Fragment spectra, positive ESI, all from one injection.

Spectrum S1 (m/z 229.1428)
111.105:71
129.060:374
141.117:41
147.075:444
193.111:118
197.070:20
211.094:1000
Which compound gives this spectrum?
Ion formula probably C12H21O4+. This scan alone may not settle the call. Some main peaks are unassigned, so the spectrum may be mixed. Elutes at 86 s.

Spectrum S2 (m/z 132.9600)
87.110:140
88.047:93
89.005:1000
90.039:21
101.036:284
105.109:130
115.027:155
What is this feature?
Likely inorganic or metal-containing ion. This scan alone may not settle the call. (p = 0.78). Elutes at 86 s.

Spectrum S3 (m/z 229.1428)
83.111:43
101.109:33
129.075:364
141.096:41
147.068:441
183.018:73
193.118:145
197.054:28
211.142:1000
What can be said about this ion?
Ion formula probably C12H21O4+. This scan alone may not settle the call. Some main peaks are unassigned, so the spectrum may be mixed. Elutes at 87 s.

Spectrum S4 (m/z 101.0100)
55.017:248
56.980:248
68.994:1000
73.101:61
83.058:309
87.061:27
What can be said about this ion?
Likely inorganic or metal-containing ion. This scan alone may not settle the call. (p = 0.78). Elutes at 89 s.

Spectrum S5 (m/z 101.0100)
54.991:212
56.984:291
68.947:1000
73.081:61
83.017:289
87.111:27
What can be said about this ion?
Likely inorganic or metal-containing ion. (p = 0.80). Elutes at 90 s.

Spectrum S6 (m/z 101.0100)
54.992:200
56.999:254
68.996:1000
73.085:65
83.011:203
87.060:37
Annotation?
Likely inorganic or metal-containing ion. This scan alone may not settle the call. (p = 0.78). Elutes at 91 s.

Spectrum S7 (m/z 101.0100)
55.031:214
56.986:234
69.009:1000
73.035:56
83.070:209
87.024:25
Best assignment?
Likely inorganic or metal-containing ion. This scan alone may not settle the call. (p = 0.78). Elutes at 92 s.

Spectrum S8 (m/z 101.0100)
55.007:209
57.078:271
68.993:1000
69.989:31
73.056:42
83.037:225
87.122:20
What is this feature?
Likely inorganic or metal-containing ion. This scan alone may not settle the call. (p = 0.78). Elutes at 93 s.

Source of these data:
Organism: Homo sapiens
Mass spectrometer: LTQ Orbitrap Velos (Thermo Scientific)
Sample metadata: material: maternal plasma
Dataset: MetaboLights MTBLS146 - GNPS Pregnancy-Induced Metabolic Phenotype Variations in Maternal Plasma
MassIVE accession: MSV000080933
